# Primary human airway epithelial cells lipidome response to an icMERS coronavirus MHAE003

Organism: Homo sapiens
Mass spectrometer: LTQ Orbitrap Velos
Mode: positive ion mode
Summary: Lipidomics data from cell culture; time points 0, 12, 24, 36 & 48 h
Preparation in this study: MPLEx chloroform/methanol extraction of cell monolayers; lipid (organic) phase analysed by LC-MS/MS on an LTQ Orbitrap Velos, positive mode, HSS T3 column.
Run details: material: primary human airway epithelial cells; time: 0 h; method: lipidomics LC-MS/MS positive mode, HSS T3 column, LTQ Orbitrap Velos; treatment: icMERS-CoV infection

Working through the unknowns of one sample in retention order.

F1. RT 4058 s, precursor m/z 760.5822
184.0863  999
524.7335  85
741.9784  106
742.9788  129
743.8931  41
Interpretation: Tentative composition C42H83NO8P+. A better scan would help confirm this.

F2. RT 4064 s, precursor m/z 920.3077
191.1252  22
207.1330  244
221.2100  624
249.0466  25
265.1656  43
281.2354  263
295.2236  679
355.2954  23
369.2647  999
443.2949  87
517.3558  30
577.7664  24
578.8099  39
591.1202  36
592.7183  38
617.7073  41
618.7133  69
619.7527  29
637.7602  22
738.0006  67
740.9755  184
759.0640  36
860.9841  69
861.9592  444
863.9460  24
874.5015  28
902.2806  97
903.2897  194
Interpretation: Tentative composition C39H54NO24+. A better scan would help confirm this. Some main peaks are unassigned, so the spectrum may be mixed.

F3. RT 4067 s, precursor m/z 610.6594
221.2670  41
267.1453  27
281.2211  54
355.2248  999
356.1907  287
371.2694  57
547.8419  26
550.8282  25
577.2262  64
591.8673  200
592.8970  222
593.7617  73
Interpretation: Reads as siloxane background ion. A better scan would help confirm this.

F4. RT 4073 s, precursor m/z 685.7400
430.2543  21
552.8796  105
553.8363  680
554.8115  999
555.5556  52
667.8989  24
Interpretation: Reads as inorganic or metal-containing ion.

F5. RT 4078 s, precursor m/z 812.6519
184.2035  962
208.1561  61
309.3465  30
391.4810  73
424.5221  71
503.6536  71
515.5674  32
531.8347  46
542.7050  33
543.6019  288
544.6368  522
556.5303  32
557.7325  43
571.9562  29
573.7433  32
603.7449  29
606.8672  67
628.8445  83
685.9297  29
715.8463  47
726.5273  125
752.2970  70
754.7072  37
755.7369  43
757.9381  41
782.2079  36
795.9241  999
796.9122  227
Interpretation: Tentative composition C47H91NO7P+. A better scan would help confirm this. Some main peaks are unassigned, so the spectrum may be mixed.

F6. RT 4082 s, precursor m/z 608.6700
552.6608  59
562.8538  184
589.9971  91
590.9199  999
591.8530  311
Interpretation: Tentative composition C41H86NO+. A better scan would help confirm this.

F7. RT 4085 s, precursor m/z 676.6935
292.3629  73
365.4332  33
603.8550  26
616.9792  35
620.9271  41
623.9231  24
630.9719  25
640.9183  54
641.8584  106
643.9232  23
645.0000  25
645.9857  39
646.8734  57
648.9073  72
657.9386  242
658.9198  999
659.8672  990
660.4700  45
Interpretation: Reads as inorganic or metal-containing ion.

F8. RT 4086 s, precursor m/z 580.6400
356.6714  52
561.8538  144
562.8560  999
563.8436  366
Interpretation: Ion formula C39H82NO+; adduct and structure open. A better scan would help confirm this.

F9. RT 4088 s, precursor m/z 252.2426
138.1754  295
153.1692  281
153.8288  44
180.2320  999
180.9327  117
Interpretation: Ion formula C15H30N3+; adduct and structure open. A better scan would help confirm this. Some main peaks are unassigned, so the spectrum may be mixed.

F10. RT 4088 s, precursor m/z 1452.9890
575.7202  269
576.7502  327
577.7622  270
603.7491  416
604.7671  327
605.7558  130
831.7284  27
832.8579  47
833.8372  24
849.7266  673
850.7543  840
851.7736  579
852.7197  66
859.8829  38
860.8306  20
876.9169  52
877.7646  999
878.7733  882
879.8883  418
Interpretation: Tentative composition C79H146NaO17P2+. What was isolated is the M+1 isotope of that ion.

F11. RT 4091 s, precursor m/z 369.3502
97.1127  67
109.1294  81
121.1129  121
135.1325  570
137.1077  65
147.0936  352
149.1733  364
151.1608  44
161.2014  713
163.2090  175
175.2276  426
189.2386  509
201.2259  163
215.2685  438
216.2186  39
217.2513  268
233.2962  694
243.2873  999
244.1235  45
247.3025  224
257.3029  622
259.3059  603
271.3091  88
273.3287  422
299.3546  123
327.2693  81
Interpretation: Ion formula C27H45+; adduct and structure open. A better scan would help confirm this. Some main peaks are unassigned, so the spectrum may be mixed.

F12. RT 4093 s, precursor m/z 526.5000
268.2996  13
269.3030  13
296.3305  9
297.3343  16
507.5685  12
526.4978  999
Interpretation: Reads as inorganic or metal-containing ion. A better scan would help confirm this.

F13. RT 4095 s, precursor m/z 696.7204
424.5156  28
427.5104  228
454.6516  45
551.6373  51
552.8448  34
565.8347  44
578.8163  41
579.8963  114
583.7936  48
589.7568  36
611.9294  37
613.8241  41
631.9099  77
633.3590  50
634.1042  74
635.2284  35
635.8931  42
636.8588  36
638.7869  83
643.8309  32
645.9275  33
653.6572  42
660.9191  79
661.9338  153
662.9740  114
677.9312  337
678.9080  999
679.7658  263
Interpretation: Reads as inorganic or metal-containing ion.

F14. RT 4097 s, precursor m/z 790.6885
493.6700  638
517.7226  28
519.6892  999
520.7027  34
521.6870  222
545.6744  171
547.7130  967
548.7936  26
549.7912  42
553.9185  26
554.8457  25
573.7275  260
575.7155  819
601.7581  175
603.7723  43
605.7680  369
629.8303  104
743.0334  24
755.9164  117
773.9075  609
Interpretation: Ion formula C49H92NO6+; adduct and structure open. A better scan would help confirm this. Some main peaks are unassigned, so the spectrum may be mixed.

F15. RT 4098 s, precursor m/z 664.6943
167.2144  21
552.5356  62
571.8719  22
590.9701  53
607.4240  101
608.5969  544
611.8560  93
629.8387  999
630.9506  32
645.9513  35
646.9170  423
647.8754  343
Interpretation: Reads as inorganic or metal-containing ion.

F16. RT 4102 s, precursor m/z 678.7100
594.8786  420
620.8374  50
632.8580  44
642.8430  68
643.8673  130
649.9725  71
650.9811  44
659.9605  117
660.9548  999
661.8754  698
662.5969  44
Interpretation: Reads as inorganic or metal-containing ion. A better scan would help confirm this.

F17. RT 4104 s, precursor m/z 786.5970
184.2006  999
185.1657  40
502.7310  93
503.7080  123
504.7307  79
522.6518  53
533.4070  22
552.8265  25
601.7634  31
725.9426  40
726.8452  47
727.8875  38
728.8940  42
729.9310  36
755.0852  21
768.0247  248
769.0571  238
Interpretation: Tentative composition C44H85NO8P+. A better scan would help confirm this. Some main peaks are unassigned, so the spectrum may be mixed.

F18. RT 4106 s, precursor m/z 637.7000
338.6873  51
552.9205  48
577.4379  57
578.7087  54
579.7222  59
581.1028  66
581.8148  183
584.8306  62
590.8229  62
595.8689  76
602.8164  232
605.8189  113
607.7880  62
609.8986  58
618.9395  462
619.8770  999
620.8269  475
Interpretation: Reads as inorganic or metal-containing ion.

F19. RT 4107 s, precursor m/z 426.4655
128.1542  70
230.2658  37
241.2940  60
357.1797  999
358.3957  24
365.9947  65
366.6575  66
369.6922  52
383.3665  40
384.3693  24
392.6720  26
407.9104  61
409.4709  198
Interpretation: Ion formula C28H60NO+; adduct and structure open. A better scan would help confirm this. Some main peaks are unassigned, so the spectrum may be mixed.
